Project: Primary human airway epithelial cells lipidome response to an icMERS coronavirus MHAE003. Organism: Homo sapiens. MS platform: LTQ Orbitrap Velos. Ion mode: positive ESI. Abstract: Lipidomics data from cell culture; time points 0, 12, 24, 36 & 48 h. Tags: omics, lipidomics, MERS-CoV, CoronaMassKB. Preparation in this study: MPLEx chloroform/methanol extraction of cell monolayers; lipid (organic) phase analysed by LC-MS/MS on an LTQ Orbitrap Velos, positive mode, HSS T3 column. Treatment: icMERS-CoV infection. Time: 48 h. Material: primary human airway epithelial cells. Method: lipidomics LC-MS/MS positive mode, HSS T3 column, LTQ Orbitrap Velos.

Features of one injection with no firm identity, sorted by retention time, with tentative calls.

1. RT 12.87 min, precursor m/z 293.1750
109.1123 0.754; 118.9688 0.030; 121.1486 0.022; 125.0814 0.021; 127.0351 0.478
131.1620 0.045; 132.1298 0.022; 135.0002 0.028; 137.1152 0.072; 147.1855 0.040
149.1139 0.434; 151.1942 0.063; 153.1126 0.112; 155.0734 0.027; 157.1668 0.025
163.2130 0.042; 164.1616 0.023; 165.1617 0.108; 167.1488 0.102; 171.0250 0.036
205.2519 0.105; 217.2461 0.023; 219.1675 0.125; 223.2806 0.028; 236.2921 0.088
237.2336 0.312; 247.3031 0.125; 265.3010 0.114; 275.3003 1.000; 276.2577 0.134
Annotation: Ion formula C17H25O4+; adduct and structure open. A better scan would help confirm this. Some main peaks are unassigned, so the spectrum may be mixed.

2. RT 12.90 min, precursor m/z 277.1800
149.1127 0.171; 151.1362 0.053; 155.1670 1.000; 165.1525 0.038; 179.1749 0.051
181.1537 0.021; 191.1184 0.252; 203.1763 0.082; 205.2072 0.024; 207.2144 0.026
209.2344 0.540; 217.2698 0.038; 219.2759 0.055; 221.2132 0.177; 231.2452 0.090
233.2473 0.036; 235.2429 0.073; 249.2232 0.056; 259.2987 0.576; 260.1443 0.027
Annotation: Ion formula C17H25O3+; adduct and structure open. A better scan would help confirm this. Some main peaks are unassigned, so the spectrum may be mixed.

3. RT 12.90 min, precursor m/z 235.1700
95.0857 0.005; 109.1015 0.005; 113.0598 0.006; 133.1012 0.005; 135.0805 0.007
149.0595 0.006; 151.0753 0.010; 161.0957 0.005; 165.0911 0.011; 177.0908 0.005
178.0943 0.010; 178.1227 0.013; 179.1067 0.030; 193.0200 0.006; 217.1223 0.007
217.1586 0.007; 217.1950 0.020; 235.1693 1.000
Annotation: Mass differences fit C4H8 to 179.1067. C15H23O2+; most likely C15H22O2 as [M+H]+. No structure assigned.

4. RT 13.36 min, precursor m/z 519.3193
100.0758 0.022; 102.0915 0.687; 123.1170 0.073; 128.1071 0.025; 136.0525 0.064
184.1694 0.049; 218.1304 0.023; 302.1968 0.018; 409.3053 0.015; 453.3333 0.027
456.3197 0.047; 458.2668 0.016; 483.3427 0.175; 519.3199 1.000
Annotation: Mass differences fit HCl to 483.3427. Fragments with one fitting formula: 123.1170 C9H15+.

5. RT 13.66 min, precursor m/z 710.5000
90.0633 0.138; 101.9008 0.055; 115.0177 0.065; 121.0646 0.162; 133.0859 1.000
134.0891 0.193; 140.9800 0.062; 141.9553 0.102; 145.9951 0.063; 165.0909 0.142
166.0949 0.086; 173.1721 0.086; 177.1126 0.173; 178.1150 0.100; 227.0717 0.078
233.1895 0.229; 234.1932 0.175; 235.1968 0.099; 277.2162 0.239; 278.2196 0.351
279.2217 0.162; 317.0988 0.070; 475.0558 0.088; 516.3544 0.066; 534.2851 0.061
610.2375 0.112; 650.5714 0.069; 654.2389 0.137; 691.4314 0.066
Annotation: Tentative composition C34H73NNaO12+. Another ion of the same compound would help confirm this.

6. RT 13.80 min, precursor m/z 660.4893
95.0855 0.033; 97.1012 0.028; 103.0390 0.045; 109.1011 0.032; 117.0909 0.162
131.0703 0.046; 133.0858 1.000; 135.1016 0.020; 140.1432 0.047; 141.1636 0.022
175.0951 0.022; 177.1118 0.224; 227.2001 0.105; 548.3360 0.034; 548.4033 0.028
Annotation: [M+NH4]+ of C32H66O12; a weak lead is CCCCCCCCCCOCCOCCOCCOCCOCCOCCOCCOCCOCCOCCOCCO or something close to it. Likely class: Organooxygen compounds.
Structure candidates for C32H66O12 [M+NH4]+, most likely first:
- CCCCCCCCCCOCCOCCOCCOCCOCCOCCOCCOCCOCCOCCOCCO 64%
- CC(C)CCCCCCCOCCOCCOCCOCCOCCOCCOCCOCCOCCOCCOCCO 3%
- something else 33%

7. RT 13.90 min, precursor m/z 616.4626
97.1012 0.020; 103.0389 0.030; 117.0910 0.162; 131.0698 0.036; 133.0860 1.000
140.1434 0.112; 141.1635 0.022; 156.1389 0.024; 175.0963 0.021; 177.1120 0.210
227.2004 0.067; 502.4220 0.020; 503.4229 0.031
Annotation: [M+NH4]+ of C30H62O11; a weak lead is CCCCCCCCCCOCCOCCOCCOCCOCCOCCOCCOCCOCCOCCO or something close to it. Likely class: Organooxygen compounds.
Structure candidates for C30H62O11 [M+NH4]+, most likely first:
- CCCCCCCCCCOCCOCCOCCOCCOCCOCCOCCOCCOCCOCCO 57%
- something else 43%

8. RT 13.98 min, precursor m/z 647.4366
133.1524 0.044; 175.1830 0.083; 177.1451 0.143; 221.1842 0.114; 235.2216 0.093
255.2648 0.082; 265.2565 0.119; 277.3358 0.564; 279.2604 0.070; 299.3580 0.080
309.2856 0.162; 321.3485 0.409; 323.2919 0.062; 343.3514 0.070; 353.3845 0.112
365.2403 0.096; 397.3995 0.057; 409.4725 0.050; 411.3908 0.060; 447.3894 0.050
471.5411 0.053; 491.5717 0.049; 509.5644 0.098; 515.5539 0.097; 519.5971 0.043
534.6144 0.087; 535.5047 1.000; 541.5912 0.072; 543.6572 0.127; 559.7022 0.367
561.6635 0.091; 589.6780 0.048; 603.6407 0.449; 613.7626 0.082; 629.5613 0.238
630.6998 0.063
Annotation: Ion formula C34H63O11+; adduct and structure open. A better scan would help confirm this. Some main peaks are unassigned, so the spectrum may be mixed.

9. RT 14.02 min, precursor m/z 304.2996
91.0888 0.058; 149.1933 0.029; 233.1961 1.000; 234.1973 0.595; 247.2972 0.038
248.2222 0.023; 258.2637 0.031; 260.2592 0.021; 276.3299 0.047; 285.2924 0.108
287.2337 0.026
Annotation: Ion formula C21H38N+; adduct and structure open. A better scan would help confirm this. Some main peaks are unassigned, so the spectrum may be mixed.

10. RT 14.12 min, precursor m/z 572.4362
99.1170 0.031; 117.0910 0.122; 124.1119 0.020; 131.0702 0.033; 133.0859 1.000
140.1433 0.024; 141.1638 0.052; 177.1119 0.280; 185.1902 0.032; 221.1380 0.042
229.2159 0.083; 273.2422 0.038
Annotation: [M+NH4]+ of C28H58O10; a weak lead is CCCCCCCCCCOCCOCCOCCOCCOCCOCCOCCOCCOCCO or something close to it. Likely class: Organooxygen compounds.
Structure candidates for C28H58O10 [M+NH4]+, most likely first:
- CCCCCCCCCCOCCOCCOCCOCCOCCOCCOCCOCCOCCO 50%
- CC(C)CCCCCCCOCCOCCOCCOCCOCCOCCOCCOCCOCCO 5%
- something else 45%

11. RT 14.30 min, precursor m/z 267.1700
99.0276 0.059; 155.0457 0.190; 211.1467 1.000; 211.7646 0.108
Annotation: Tentative composition C14H23N2O3+. Some main peaks are unassigned, so the spectrum may be mixed.

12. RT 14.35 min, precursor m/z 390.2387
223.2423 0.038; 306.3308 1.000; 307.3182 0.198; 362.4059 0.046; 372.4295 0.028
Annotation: Tentative composition C21H32N3O4+. Another ion of the same compound would help confirm this. Some main peaks are unassigned, so the spectrum may be mixed.

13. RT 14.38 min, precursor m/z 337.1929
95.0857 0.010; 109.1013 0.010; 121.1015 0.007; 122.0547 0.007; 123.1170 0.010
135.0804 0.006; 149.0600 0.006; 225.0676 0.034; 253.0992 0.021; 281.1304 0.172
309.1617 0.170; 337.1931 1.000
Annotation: Mass differences fit C2H4 to 309.1617, C4H8 to 281.1304. Fragments with one fitting formula: 123.1170 C9H15+, 109.1013 C8H13+, 95.0857 C7H11+.

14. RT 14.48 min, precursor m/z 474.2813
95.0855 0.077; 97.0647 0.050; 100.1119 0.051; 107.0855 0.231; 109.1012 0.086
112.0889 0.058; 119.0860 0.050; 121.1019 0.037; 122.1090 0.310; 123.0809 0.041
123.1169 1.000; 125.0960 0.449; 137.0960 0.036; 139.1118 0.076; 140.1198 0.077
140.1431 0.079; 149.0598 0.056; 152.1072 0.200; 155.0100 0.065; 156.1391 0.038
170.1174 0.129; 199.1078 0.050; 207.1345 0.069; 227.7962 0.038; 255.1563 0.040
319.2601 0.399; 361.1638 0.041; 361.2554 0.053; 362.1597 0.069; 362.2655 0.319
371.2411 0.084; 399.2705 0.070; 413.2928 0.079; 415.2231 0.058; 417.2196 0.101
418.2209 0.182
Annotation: Mass differences fit C4H8 to 418.2209. Fragments with one fitting formula: 140.1431 C9H18N+, 123.1169 C9H15+, 109.1012 C8H13+, 107.0855 C8H11+, 95.0855 C7H11+. Candidate ion formulas, none certain: C25H41NNaO6+ 0.09.

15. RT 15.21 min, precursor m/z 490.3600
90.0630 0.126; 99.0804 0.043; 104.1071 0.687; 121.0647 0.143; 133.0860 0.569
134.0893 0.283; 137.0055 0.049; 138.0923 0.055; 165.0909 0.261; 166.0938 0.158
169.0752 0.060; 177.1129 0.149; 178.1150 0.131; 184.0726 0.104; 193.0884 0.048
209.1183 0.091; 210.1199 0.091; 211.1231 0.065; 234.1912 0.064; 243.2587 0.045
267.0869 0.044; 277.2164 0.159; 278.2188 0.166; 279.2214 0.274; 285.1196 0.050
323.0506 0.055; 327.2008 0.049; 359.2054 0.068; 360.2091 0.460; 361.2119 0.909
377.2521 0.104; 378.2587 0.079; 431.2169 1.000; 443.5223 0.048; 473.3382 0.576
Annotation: Fragments with one fitting formula: 138.0923 C8H12NO+, 104.1071 C5H14NO+.

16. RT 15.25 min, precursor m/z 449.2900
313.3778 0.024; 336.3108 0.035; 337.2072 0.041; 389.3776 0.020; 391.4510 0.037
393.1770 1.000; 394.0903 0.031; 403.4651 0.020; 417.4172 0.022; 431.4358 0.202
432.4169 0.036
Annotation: Tentative composition C24H42NaO6+. Another ion of the same compound would help confirm this. Some main peaks are unassigned, so the spectrum may be mixed.
